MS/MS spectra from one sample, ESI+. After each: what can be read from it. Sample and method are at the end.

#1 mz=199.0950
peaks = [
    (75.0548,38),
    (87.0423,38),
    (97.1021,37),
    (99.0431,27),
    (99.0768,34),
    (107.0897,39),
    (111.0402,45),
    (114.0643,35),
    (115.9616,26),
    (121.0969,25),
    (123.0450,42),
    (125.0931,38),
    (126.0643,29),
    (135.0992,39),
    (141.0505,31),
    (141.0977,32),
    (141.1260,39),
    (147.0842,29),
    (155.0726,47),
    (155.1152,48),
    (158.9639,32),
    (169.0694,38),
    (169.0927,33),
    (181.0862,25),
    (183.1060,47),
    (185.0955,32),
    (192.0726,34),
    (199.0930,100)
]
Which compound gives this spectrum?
Composition C8H16NaO4+; not identified further. This ion alone may not settle the call. Much of the strong signal is not assigned to this ion. Retention time: 1.0 min.

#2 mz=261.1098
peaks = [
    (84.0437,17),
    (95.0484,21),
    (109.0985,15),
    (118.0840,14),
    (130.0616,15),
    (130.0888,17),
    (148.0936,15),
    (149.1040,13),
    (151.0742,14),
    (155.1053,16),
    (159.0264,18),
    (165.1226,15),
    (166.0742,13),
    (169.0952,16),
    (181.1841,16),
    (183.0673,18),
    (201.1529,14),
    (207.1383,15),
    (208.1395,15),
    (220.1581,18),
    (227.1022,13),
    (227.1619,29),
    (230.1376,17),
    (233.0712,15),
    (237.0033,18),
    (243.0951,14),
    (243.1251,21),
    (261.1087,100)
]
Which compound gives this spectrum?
Best ion formula, uncertain: C13H18NaO4+. This ion alone may not settle the call. Much of the strong signal is not assigned to this ion. Retention time: 1.0 min.

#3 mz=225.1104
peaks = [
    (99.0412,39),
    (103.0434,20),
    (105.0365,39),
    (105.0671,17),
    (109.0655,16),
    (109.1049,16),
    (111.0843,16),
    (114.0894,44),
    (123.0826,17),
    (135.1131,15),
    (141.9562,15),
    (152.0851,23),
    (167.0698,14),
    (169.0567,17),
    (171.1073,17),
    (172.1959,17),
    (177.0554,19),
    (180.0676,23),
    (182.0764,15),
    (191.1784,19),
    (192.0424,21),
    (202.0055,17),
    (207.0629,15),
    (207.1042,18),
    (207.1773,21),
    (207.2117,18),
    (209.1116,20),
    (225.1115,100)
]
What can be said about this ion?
Unassigned. Retention time: 1.0 min.

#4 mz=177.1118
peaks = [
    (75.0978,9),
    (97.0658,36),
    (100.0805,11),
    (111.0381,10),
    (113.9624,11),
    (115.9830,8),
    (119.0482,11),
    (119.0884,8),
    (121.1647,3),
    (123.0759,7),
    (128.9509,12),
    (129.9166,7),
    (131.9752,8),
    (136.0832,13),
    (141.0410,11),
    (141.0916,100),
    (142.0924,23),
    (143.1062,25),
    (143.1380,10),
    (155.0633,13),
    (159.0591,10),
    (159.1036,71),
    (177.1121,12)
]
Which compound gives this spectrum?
Composition C8H17O4+; not identified further. A better scan would help confirm this. Retention time: 1.0 min.

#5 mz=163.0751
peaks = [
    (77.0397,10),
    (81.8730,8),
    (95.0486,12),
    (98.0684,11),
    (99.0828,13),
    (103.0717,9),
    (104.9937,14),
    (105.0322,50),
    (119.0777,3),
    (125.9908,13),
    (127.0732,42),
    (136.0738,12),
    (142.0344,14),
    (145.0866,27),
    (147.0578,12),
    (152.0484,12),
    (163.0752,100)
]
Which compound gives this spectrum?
Best ion formula, uncertain: C10H11O2+. May be an in-source fragment. Retention time: 0.9 min.

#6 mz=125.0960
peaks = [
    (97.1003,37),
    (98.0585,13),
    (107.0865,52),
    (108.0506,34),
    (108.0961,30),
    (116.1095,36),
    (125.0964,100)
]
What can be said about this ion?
Ion C8H13O+, likely [M+H]+ of C8H12O; structure open. Retention time: 1.1 min.

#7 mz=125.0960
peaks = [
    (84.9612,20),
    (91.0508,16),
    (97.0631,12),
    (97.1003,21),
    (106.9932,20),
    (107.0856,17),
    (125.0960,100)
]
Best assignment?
Ion C8H13O+, likely [M+H]+ of C8H12O; structure open. Retention time: 1.1 min.

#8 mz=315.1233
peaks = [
    (87.9852,2),
    (94.0204,2),
    (105.0329,12,"C7H5O+"),
    (113.1005,3),
    (119.1168,2),
    (148.9102,2),
    (149.0193,3),
    (149.0603,100,"C9H9O2+"),
    (149.1067,2),
    (150.0643,15),
    (151.0614,2),
    (157.0825,10),
    (159.1546,3),
    (183.0981,4),
    (190.0971,3),
    (195.0708,3),
    (209.0830,2),
    (217.1163,3),
    (221.0176,3),
    (223.0970,2),
    (240.1415,2),
    (242.9963,2),
    (247.0257,2),
    (274.0224,2),
    (279.2263,3),
    (298.1511,3),
    (313.1210,2),
    (313.1914,3)
]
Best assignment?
[M+H]+ of C18H18O5; a weak lead is Diethylene glycol dibenzoate, O=C(OCCOCCOC(=O)c1ccccc1)c1ccccc1 or something close to it. A better scan would help confirm this. Retention time: 0.8 min.
Candidates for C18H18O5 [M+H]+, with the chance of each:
Diethylene glycol dibenzoate, O=C(OCCOCCOC(=O)c1ccccc1)c1ccccc1 35%
none of these 65%

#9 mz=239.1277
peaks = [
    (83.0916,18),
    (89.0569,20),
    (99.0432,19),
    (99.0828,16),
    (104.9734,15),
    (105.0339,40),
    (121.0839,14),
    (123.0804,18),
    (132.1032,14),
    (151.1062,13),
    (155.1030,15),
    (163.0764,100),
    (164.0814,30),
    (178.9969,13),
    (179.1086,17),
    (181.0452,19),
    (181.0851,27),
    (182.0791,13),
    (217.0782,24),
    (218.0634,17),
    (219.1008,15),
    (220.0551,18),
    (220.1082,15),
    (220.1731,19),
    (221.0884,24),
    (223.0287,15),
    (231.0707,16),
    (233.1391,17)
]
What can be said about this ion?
Ion C13H19O4+, likely [M+H]+ of C13H18O4; structure open. Much of the strong signal is not assigned to this ion. Retention time: 1.0 min.

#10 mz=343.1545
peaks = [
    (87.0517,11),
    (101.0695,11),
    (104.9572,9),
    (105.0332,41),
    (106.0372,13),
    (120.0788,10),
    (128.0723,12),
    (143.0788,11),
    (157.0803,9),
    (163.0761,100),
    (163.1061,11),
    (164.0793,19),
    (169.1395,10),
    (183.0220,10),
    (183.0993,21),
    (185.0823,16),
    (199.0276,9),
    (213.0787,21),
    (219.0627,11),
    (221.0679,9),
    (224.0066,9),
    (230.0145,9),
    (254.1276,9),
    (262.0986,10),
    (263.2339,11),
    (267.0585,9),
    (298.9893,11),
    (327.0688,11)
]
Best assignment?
[M+H]+ of C20H22O5; a weak lead is Di(propylene glycol) dibenzoate, CC(COCC(C)OC(=O)c1ccccc1)OC(=O)c1ccccc1 or something close to it. Much of the strong signal is not assigned to this ion. Retention time: 0.8 min.

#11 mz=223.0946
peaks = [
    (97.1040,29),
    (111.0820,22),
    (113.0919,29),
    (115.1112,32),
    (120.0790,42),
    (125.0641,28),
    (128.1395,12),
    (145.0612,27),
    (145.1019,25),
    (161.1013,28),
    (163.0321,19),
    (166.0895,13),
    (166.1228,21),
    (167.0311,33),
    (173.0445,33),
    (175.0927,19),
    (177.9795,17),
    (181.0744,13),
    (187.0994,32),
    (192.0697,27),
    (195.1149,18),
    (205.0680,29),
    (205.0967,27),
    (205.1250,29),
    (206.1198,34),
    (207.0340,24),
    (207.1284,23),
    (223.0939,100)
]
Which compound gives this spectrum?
Precursor loses C4H8 to 167.0311. Retention time: 1.0 min.

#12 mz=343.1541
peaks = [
    (99.1224,9),
    (105.0332,53,"C7H5O+"),
    (107.0364,9),
    (110.0642,11),
    (116.0684,8),
    (132.0986,14),
    (135.0439,9,"C8H7O2+"),
    (135.1132,9),
    (149.0588,10,"C9H9O2+"),
    (151.9871,9),
    (157.0838,8),
    (158.0655,8),
    (159.9983,8),
    (160.9905,9),
    (163.0756,100,"C10H11O2+"),
    (164.0825,15,"C10H12O2+•"),
    (165.0462,11),
    (167.1084,8),
    (177.0502,8),
    (183.0985,31),
    (187.1486,9,"C14H19+"),
    (205.1253,9),
    (207.0658,8,"C11H11O4+"),
    (211.0905,8),
    (257.1021,9),
    (260.2159,9),
    (291.1595,9),
    (324.1810,10)
]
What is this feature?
Likely Di(propylene glycol) dibenzoate, CC(COCC(C)OC(=O)c1ccccc1)OC(=O)c1ccccc1 or a close isomer (C20H22O5, [M+H]+). Retention time: 0.9 min.
Candidates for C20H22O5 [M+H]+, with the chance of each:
Di(propylene glycol) dibenzoate, CC(COCC(C)OC(=O)c1ccccc1)OC(=O)c1ccccc1 43%
2-(2-benzoyloxypropoxy)propyl benzoate, CC(COC(=O)c1ccccc1)OCC(C)OC(=O)c1ccccc1 21%
3-(3-benzoyloxypropoxy)propyl benzoate, O=C(OCCCOCCCOC(=O)c1ccccc1)c1ccccc1 9%
3-(2-benzoyloxypropoxy)propyl benzoate, CC(COCCCOC(=O)c1ccccc1)OC(=O)c1ccccc1 4%
none of these 23%

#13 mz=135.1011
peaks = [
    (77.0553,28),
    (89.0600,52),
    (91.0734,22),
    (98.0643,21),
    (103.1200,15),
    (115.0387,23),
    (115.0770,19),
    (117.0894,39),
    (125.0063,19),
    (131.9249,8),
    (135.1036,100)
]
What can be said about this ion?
Precursor loses H2O to 117.0894, C2H6O to 89.0600. Small ions: 89.0600 C4H9O2+. Retention time: 1.0 min.

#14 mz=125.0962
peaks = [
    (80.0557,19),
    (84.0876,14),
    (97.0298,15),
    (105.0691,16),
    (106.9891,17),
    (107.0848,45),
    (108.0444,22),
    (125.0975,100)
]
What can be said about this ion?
Ion C8H13O+, likely [M+H]+ of C8H12O; structure open. Retention time: 1.0 min.

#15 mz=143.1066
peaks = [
    (83.0481,9,"C5H7O+ loss of C3H8O"),
    (83.0844,22),
    (84.9630,6),
    (85.0656,21,"C5H9O+ loss of C3H6O"),
    (97.0661,11),
    (97.1024,8),
    (98.0694,9),
    (98.1018,6),
    (105.0345,10),
    (107.0844,16),
    (109.0613,8),
    (115.0836,10),
    (115.1071,7),
    (125.0599,10),
    (125.0959,96,"C8H13O+ loss of H2O"),
    (125.9796,10),
    (126.0176,7),
    (126.0622,6),
    (127.0327,6),
    (127.0506,2),
    (127.0730,9),
    (143.1074,100,"precursor")
]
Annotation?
Composition C8H15O2+; not identified further. A better scan would help confirm this. Retention time: 0.9 min.
Candidates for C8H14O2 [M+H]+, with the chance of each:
CCCC1CCCC(=O)O1 14%
gamma-Octanolactone, CCCCC1CCC(=O)O1 6%
4,6-dimethyloxepan-2-one, CC1COC(=O)CC(C)C1 5%
none of these 75%

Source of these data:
Organism or sample type: Homo sapiens
MS platform: maXis
Preparation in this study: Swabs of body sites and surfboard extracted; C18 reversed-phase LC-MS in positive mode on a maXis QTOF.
Material: skin swab: Nose
Method: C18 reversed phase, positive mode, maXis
Title: Surferbiome Ireland
Tags: surfer, american gut
Accession: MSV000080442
